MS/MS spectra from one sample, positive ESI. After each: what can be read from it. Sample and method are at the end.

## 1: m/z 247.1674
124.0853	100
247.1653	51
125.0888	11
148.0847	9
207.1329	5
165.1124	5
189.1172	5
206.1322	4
Ion formula probably C12H19N6+. This scan alone may not settle the call. Observed at 14.6 min.

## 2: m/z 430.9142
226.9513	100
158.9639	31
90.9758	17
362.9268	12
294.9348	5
Likely inorganic or metal-containing ion. Observed at 14.6 min.

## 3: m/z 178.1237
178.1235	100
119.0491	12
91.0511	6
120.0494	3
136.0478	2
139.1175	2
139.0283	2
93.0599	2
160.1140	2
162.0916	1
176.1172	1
Ion formula probably C11H16NO+. Observed at 14.6 min.

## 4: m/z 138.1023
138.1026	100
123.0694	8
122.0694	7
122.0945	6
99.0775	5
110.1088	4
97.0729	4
The ion is C7H12N3+. This scan alone may not settle the call. Observed at 14.6 min.

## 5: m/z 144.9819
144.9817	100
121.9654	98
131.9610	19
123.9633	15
Likely inorganic or metal-containing ion. Observed at 14.6 min.

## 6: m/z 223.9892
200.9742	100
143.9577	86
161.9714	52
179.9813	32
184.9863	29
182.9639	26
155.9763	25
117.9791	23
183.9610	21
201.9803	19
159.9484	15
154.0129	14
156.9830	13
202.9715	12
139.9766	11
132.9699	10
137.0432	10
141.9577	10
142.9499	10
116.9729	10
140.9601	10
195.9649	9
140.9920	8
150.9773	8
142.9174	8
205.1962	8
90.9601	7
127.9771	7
Likely inorganic or metal-containing ion. Observed at 14.7 min.

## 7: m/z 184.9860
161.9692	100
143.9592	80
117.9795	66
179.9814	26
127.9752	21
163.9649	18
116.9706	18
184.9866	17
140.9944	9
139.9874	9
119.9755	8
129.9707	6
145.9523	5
Likely inorganic or metal-containing ion. Observed at 14.7 min.

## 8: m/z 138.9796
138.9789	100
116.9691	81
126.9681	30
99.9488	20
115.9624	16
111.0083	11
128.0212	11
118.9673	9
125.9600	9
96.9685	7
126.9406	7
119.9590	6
Likely inorganic or metal-containing ion. Observed at 14.7 min.

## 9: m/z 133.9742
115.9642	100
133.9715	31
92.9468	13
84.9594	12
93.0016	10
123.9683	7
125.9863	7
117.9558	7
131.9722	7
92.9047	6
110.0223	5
Likely inorganic or metal-containing ion. Observed at 14.7 min.

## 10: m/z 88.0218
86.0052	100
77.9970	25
The ion is C3H6NS+. This scan alone may not settle the call. Observed at 14.7 min.

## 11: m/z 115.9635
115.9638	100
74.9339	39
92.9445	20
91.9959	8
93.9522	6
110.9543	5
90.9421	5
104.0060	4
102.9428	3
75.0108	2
Likely inorganic or metal-containing ion. Observed at 14.7 min.

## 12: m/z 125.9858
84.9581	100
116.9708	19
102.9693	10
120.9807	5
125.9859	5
Likely inorganic or metal-containing ion. Observed at 14.8 min.

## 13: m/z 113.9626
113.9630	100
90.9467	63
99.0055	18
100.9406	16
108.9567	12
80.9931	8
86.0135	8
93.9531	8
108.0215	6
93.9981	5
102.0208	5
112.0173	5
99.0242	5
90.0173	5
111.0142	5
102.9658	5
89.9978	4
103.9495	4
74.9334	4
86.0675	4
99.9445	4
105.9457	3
Likely inorganic or metal-containing ion. Observed at 14.8 min.

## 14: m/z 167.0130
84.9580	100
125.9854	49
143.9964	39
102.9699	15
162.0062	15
Likely inorganic or metal-containing ion. Observed at 14.8 min.

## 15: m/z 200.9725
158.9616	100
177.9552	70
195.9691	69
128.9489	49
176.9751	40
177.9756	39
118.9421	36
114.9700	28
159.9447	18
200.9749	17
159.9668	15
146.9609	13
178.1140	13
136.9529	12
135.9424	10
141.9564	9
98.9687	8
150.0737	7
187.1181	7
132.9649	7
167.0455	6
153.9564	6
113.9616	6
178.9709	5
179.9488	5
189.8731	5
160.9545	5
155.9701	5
Likely inorganic or metal-containing ion. Observed at 14.8 min.

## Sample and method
MS platform: maXis
Run type: blank
Data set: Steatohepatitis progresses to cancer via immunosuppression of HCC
